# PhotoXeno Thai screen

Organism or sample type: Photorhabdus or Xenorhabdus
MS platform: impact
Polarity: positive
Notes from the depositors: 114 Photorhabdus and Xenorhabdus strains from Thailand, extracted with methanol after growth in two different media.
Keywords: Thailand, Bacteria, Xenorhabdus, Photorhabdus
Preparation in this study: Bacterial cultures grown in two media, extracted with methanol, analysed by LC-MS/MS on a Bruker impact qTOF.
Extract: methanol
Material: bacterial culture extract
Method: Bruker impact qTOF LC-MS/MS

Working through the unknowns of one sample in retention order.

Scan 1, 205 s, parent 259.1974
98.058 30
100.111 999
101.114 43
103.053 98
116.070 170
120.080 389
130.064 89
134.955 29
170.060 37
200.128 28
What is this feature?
Fragments with one fitting formula: 100.111 C6H14N+. Ranked ion formulas (unconfirmed): C13H27N2O3+, score 0.16.

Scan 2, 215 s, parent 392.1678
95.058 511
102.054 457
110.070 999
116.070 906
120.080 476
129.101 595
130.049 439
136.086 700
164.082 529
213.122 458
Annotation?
Fragments with one fitting formula: 116.070 C5H10NO2+, 102.054 C4H8NO2+.

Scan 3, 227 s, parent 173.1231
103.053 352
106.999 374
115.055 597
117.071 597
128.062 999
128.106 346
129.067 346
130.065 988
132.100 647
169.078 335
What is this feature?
No annotation.

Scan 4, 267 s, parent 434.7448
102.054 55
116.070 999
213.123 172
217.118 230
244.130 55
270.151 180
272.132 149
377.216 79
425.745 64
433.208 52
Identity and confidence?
Fragments with one fitting formula: 116.070 C5H10NO2+, 102.054 C4H8NO2+.

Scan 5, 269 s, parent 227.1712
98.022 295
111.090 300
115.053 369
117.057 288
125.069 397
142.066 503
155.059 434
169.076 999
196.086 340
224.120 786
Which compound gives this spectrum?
Unknown.

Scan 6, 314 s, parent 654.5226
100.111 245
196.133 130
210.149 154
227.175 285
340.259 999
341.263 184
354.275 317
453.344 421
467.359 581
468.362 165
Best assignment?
Fragments with one fitting formula: 100.111 C6H14N+.

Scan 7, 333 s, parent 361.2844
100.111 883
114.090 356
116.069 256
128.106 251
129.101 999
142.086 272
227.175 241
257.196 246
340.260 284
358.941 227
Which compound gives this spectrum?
Fragments with one fitting formula: 116.069 C5H10NO2+, 100.111 C6H14N+. Ranked ion formulas (unconfirmed): C22H37N2O2+, score 0.16.

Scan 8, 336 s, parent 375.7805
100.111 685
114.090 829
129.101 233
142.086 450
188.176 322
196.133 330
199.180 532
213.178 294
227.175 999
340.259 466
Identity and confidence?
Fragments with one fitting formula: 100.111 C6H14N+.

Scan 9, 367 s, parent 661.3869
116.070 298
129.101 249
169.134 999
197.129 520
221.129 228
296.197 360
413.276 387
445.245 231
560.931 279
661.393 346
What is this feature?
Fragments with one fitting formula: 116.070 C5H10NO2+.

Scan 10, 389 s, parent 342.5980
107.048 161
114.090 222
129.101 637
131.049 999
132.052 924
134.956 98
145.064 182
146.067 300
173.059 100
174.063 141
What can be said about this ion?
No confident match or formula.

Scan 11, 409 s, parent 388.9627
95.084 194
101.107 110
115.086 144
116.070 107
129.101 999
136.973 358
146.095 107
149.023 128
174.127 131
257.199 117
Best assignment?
Fragments with one fitting formula: 116.070 C5H10NO2+, 115.086 C5H11N2O+, 101.107 C5H13N2+.

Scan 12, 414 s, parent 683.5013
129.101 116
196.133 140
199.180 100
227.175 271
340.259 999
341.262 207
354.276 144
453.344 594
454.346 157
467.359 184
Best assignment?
Unknown.

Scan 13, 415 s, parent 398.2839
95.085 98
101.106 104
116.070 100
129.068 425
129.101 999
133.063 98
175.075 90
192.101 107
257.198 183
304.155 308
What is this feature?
Fragments with one fitting formula: 116.070 C5H10NO2+, 101.106 C5H13N2+.

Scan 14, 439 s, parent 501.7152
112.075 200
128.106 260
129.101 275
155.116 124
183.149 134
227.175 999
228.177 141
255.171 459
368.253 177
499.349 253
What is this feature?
Not annotated.

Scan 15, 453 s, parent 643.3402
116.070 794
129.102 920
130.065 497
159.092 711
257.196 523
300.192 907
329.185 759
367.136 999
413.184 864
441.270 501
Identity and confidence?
Fragments with one fitting formula: 130.065 C9H8N+, 116.070 C5H10NO2+. Often a marker: 130.065 (indole methylene); isomers are possible.

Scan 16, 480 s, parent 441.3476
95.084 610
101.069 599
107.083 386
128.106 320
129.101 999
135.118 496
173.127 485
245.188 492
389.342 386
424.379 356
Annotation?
Fragments with one fitting formula: 101.069 C4H9N2O+.

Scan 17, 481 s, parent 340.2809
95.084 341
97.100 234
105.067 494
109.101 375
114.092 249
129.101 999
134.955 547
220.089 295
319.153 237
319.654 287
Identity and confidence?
Best ion formula, uncertain: C20H38NO3+. Much of the strong signal is not assigned to this ion.

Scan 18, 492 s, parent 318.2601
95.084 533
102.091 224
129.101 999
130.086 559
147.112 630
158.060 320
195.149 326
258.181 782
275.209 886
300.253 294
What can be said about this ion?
No annotation.

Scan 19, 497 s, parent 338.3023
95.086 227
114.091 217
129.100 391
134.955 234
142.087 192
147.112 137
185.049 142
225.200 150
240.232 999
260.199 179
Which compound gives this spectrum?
Best ion formula, uncertain: C21H40NO2+.

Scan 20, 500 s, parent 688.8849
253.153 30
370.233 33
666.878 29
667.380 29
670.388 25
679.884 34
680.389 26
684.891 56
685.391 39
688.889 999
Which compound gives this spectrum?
No annotation.

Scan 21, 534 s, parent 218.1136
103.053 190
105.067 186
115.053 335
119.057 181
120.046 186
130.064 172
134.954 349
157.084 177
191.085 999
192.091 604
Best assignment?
Unassigned.

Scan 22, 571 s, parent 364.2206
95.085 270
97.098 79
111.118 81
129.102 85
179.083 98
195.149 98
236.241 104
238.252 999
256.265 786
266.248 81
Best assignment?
Fragments with one fitting formula: 111.118 C8H15+.

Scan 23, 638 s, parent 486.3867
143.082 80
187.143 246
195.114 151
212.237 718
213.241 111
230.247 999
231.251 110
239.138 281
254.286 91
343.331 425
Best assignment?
Ranked ion formulas (unconfirmed): C26H52N3O5+, score 0.54. The first would be C26H51N3O5 as [M+H]+. If C26H52N3O5+: main product ions: 254.286 C17H36N+, 239.138 C12H19N2O3+, 230.247 C14H32NO+, 212.237 C14H30N+, 187.143 C9H19N2O2+, 143.082 C6H11N2O2+.

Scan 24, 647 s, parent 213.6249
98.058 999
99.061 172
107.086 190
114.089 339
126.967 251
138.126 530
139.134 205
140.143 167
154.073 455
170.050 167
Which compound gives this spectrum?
Unassigned.

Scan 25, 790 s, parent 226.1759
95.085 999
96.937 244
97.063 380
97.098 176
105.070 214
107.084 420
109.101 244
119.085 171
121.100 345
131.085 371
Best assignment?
The ion is C13H24NO2+. This scan alone may not settle the call.
Fragment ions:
  95.085 = C7H11+
  97.063 = C6H9O+
  105.070 = C8H9+
  107.084 = C8H11+
  109.101 = C8H13+
  119.085 = C9H11+
  121.100 = C9H13+
  131.085 = C10H11+
